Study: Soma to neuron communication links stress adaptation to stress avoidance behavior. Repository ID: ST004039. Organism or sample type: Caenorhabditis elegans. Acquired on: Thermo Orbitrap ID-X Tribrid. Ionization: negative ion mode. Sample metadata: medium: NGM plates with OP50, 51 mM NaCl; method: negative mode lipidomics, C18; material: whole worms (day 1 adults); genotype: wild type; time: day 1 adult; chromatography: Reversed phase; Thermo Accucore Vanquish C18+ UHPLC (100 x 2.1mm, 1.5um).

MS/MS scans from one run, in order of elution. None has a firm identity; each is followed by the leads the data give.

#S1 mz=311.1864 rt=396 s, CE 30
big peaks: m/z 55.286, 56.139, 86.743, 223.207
The ion is C17H27O5-. A better scan would help confirm this. The spectrum may be mixed.

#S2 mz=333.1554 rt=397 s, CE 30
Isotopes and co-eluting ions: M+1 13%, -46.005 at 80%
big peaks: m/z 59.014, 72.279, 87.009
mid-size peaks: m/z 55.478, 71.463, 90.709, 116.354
Best ion formula, uncertain: C15H25O8-.
Annotated peaks: m/z 87.009 C3H3O3-; m/z 59.014 C2H3O2-

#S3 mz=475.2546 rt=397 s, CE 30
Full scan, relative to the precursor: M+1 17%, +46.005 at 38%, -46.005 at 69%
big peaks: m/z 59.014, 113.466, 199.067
The ion is C23H39O10-. A better scan would help confirm this.
Annotated peaks: m/z 59.014 C2H3O2-

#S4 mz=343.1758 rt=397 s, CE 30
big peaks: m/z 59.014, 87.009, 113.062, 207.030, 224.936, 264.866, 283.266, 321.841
Best ion formula, uncertain: C17H27O7-. The spectrum may be mixed.
Annotated peaks: m/z 113.062 C6H9O2-; m/z 87.009 C3H3O3-; m/z 59.014 C2H3O2-

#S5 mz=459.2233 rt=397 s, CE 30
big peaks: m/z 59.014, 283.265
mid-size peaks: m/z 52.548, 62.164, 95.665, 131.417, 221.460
Best ion formula, uncertain: C22H35O10-. The spectrum may be mixed.

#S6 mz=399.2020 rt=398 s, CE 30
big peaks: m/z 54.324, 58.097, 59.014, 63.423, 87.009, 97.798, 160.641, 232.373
Best ion formula, uncertain: C20H31O8-. Much of the strong signal is not assigned to this ion. The spectrum may be mixed.

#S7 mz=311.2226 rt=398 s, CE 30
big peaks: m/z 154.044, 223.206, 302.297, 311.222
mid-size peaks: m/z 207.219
Best ion formula, uncertain: C18H31O4-. The spectrum may be mixed.

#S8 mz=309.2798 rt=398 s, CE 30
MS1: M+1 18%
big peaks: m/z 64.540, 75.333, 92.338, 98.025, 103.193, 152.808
Best ion formula, uncertain: C20H37O2-. A better scan would help confirm this. Much of the strong signal is not assigned to this ion.
